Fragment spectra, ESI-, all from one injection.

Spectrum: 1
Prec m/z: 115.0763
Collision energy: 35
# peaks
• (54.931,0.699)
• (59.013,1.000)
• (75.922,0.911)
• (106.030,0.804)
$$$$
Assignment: The ion is C6H11O2-. Much of the strong signal is not assigned to this ion. The spectrum may be mixed. Elutes at 7.6 min.

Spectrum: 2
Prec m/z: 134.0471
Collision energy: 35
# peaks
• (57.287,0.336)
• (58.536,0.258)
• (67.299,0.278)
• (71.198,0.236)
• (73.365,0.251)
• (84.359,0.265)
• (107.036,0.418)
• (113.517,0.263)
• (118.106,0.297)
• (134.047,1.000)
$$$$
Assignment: The ion is C5H4N5-. This scan alone may not settle the call. Much of the strong signal is not assigned to this ion. Elutes at 7.6 min.

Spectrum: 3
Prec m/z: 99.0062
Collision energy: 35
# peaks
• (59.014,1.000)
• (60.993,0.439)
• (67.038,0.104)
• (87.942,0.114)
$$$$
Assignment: Probably not a sample metabolite as such: salt cluster ion, C2H4O3Na-. This scan alone may not settle the call. Elutes at 7.7 min.

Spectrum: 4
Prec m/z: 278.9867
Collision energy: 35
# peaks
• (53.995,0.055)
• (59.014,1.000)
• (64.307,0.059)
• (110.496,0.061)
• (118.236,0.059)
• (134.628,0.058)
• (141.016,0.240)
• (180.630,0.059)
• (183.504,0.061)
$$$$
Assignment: Probably not a sample metabolite as such: salt cluster ion, C4H10O9PNa2-. This scan alone may not settle the call. The spectrum may be mixed. Elutes at 7.7 min.

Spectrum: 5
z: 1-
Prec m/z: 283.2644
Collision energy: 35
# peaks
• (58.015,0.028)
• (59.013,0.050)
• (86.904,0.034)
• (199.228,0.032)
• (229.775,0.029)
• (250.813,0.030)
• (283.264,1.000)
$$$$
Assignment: The ion is C18H35O2-. Elutes at 7.7 min.

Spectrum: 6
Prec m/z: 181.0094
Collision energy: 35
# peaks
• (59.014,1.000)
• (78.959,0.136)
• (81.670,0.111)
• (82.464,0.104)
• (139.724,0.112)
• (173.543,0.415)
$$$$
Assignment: Probably not a sample metabolite as such: salt cluster ion, C4H7O5Na2-. This scan alone may not settle the call. Elutes at 7.6 min.

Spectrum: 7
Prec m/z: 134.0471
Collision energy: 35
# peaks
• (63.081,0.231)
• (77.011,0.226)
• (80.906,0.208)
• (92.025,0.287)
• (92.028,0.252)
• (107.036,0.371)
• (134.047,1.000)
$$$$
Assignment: The ion is C5H4N5-. Elutes at 7.7 min.

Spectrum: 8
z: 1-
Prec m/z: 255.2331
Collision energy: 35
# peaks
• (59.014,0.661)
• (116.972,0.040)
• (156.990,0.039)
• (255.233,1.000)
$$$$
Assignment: Likely formula C16H32O2 ([M-H]-, ion C16H31O2-). Elutes at 7.7 min.
Chance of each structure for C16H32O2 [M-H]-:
- 0.35 Palmitic acid, CCCCCCCCCCCCCCCC(=O)O
- 0.11 Tetradecyl acetate, CCCCCCCCCCCCCCOC(C)=O
- 0.54 not listed
Peak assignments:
- 59.014 C2H3O2-
- 255.233 C16H31O2- (precursor)

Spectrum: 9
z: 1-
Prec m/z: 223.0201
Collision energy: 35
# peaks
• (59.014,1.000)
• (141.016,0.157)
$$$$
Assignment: Probably not a sample metabolite as such: salt cluster ion, C6H9O6Na2-. This scan alone may not settle the call. Elutes at 7.6 min.

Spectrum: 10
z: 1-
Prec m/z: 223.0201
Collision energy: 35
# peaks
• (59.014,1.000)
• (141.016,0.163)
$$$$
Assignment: Probably not a sample metabolite as such: salt cluster ion, C6H9O6Na2-. Elutes at 7.7 min.

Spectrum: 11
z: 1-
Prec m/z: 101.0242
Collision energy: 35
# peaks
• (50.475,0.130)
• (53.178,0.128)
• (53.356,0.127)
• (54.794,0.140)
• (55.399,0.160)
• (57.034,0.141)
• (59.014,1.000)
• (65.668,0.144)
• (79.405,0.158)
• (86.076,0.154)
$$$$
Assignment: Tentative composition C4H5O3-. Much of the strong signal is not assigned to this ion. Elutes at 7.7 min.

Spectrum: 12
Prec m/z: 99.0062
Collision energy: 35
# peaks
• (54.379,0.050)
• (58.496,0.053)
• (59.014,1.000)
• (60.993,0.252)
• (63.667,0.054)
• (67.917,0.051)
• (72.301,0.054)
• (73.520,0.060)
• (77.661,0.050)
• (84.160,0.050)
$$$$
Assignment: Probably not a sample metabolite as such: salt cluster ion, C2H4O3Na-. This scan alone may not settle the call. Elutes at 7.6 min.

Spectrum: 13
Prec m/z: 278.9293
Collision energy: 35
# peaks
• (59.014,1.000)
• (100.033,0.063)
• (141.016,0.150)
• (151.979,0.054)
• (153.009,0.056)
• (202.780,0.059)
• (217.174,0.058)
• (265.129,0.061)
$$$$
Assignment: Probably not a sample metabolite as such: salt cluster ion, C4H6O8ClNaK-. This scan alone may not settle the call. Elutes at 7.7 min.

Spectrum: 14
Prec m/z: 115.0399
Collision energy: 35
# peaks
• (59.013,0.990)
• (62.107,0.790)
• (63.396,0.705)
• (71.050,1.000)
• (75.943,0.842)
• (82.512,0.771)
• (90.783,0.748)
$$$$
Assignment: Likely formula C5H8O3 ([M-H]-, ion C5H7O3-). Much of the strong signal is not assigned to this ion. The spectrum may be mixed. Elutes at 7.7 min.

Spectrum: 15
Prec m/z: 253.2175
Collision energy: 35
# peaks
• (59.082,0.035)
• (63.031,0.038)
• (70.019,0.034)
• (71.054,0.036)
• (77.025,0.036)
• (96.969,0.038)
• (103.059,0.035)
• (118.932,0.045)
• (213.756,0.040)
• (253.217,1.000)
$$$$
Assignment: Tentative composition C16H29O2-. Elutes at 7.6 min.

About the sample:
Organism: Vibrio cholerae
Acquired on: Thermo Fusion Orbitrap
Run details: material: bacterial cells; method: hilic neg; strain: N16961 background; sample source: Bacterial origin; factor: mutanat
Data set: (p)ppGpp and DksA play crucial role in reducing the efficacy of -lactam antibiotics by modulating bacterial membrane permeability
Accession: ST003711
